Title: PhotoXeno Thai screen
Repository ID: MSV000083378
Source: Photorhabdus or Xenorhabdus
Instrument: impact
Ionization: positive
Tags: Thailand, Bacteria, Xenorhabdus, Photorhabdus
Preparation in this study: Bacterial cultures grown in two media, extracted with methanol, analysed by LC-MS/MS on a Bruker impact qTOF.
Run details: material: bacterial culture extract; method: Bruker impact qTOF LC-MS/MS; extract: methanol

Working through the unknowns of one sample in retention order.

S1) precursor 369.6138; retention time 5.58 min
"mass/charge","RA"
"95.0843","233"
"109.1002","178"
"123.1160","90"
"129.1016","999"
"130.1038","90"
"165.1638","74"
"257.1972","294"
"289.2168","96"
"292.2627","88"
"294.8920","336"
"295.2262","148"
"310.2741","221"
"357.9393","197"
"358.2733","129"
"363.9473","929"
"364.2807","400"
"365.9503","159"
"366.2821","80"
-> Low-mass fragments fit 165.1638 C12H21+.

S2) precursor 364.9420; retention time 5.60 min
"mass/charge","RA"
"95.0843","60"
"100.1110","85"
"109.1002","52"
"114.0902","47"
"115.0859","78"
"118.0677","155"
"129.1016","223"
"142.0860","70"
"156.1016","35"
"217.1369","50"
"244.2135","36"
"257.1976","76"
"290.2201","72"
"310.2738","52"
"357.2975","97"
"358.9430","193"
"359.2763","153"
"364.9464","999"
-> Low-mass fragments fit 115.0859 C5H11N2O+, 100.1110 C6H14N+.

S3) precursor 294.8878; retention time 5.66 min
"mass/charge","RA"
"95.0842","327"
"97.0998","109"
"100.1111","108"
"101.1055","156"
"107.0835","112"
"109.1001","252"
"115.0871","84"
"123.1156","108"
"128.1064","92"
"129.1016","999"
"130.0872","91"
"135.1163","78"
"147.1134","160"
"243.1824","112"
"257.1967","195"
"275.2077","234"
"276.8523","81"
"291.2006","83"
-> Not annotated.

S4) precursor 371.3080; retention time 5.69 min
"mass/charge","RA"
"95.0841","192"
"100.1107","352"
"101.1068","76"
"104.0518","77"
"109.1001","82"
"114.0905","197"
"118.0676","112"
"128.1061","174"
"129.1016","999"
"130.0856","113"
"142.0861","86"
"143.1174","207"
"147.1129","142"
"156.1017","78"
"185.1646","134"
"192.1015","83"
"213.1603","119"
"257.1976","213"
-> Low-mass fragments fit 101.1068 C5H13N2+, 100.1107 C6H14N+.

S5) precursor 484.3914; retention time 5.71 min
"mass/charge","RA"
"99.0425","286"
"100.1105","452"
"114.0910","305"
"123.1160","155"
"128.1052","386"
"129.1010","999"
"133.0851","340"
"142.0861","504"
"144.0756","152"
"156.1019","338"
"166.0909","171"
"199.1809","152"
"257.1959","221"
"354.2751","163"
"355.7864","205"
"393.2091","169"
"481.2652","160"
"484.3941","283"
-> Low-mass fragments fit 100.1105 C6H14N+.

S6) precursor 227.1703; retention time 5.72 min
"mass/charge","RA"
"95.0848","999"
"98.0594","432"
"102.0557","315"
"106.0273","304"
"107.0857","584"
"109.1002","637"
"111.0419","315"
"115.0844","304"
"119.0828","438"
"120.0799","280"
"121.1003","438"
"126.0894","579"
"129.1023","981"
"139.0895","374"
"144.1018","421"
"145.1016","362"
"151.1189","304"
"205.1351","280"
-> No confident match or formula.

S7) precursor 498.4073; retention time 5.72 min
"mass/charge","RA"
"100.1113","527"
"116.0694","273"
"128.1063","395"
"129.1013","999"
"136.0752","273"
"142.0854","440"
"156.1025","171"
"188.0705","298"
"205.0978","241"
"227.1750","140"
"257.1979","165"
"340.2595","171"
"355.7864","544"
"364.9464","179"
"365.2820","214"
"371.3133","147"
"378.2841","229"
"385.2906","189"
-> Low-mass fragments fit 116.0694 C5H10NO2+, 100.1113 C6H14N+.

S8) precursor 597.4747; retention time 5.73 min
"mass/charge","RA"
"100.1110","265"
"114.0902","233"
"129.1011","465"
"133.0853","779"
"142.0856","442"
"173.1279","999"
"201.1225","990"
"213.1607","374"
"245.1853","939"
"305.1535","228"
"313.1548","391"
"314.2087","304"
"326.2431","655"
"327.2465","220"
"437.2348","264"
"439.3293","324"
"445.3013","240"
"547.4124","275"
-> Low-mass fragments fit 100.1110 C6H14N+.

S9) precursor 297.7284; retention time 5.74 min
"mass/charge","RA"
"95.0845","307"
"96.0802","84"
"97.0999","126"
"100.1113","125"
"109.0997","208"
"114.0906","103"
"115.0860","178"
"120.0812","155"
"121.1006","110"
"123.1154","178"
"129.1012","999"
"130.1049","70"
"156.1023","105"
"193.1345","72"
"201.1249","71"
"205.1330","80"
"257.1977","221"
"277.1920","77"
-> Low-mass fragments fit 97.0999 C7H13+.

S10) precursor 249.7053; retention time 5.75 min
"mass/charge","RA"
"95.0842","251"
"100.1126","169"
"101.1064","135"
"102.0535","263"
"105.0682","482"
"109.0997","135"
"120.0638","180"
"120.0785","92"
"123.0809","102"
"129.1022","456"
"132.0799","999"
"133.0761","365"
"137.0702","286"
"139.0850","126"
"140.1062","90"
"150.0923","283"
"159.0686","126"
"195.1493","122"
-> Unassigned.

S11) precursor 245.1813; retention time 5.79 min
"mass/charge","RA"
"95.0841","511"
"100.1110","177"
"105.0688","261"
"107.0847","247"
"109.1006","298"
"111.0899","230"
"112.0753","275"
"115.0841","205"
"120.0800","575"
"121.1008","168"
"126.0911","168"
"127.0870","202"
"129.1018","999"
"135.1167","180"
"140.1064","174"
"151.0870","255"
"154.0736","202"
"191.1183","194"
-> Low-mass fragments fit 115.0841 C5H11N2O+, 100.1110 C6H14N+.

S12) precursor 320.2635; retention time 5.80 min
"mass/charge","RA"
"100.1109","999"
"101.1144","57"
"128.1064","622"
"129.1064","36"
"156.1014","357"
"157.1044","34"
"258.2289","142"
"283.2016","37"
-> Low-mass fragments fit 100.1109 C6H14N+.

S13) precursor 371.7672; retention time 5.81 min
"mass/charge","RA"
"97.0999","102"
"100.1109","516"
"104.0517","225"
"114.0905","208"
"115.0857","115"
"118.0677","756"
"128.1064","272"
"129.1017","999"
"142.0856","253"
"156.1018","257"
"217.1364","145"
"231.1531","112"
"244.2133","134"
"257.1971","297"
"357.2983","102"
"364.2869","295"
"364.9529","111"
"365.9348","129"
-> Low-mass fragments fit 115.0857 C5H11N2O+, 100.1109 C6H14N+, 97.0999 C7H13+.

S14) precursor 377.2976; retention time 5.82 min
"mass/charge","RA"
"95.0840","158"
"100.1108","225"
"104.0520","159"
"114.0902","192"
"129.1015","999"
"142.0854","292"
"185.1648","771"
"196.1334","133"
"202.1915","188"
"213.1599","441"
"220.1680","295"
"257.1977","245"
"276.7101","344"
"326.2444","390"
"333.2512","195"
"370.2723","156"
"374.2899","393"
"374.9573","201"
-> Low-mass fragments fit 100.1108 C6H14N+.

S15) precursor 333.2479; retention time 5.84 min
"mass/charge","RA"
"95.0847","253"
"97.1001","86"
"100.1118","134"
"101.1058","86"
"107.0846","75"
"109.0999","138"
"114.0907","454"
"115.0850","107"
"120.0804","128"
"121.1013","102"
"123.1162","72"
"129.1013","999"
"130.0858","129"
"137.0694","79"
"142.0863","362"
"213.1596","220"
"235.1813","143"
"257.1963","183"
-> Low-mass fragments fit 121.1013 C9H13+, 115.0850 C5H11N2O+, 100.1118 C6H14N+. Ranked ion formulas (unconfirmed): C15H33N4O4+, score 0.13.

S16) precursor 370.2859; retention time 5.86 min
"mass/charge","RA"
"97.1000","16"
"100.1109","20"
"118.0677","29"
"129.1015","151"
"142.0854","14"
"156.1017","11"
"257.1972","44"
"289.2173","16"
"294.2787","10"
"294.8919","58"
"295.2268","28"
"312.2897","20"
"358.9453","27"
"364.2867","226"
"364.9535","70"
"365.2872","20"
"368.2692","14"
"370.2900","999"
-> Low-mass fragments fit 100.1109 C6H14N+, 97.1000 C7H13+.

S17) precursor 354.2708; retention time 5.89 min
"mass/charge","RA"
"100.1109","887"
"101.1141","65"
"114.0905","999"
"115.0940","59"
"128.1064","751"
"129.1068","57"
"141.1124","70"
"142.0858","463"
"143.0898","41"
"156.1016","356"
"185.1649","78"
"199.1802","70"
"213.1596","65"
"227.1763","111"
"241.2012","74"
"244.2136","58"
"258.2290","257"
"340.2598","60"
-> Low-mass fragments fit 100.1109 C6H14N+. Ranked ion formulas (unconfirmed): C19H36N3O3+, score 0.09.

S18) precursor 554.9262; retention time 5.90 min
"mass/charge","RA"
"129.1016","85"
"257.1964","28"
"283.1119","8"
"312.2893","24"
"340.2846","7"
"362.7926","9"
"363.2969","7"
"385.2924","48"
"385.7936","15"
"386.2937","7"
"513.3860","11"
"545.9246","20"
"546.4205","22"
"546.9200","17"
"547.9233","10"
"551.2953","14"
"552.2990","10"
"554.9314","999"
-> No confident match or formula.

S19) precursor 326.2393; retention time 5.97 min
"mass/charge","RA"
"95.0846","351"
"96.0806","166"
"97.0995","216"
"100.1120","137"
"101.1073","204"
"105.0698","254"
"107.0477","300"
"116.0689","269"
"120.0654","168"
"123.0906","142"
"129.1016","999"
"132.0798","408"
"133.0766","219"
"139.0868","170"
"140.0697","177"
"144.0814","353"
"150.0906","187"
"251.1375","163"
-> Low-mass fragments fit 116.0689 C5H10NO2+, 101.1073 C5H13N2+, 97.0995 C7H13+. Ranked ion formulas (unconfirmed): C17H32N3O3+, score 0.10.

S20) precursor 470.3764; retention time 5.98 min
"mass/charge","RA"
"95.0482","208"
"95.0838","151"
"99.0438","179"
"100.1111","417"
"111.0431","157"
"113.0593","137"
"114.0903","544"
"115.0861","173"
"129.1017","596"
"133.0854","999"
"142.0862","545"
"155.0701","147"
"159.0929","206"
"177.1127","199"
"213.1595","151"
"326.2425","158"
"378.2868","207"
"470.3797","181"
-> Low-mass fragments fit 115.0861 C5H11N2O+, 100.1111 C6H14N+.

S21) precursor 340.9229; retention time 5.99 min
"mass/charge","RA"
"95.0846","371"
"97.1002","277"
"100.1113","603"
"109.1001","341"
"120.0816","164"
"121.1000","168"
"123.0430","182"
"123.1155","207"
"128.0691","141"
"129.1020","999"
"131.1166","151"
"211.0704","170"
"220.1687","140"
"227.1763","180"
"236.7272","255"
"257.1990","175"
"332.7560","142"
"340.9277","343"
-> Low-mass fragments fit 100.1113 C6H14N+, 97.1002 C7H13+.

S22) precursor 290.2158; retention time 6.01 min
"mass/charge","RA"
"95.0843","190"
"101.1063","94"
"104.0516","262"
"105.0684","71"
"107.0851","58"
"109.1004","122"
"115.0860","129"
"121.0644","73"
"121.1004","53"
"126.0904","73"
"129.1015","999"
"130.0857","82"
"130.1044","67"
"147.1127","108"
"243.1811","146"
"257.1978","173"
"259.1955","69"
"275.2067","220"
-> Low-mass fragments fit 115.0860 C5H11N2O+, 101.1063 C5H13N2+.

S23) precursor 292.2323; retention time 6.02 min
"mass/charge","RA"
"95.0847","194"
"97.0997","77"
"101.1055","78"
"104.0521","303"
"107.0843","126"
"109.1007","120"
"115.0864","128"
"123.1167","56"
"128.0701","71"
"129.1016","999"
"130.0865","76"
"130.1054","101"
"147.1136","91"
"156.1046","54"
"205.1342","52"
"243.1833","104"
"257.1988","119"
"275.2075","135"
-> Losses from the precursor: NH3 to 275.2075. Low-mass fragments fit 115.0864 C5H11N2O+, 101.1055 C5H13N2+, 97.0997 C7H13+.

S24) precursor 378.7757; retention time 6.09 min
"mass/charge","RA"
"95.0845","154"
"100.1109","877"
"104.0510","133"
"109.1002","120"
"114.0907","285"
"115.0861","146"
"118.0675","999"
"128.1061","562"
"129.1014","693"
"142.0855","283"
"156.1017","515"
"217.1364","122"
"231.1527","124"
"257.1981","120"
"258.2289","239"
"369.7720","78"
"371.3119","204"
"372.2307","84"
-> Low-mass fragments fit 115.0861 C5H11N2O+, 100.1109 C6H14N+.

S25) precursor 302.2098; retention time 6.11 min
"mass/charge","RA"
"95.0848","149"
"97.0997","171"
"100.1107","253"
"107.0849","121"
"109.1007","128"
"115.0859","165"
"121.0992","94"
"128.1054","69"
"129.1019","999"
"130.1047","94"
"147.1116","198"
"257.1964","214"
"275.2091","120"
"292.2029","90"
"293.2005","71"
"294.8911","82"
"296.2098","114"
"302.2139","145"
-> Low-mass fragments fit 115.0859 C5H11N2O+, 100.1107 C6H14N+, 97.0997 C7H13+.
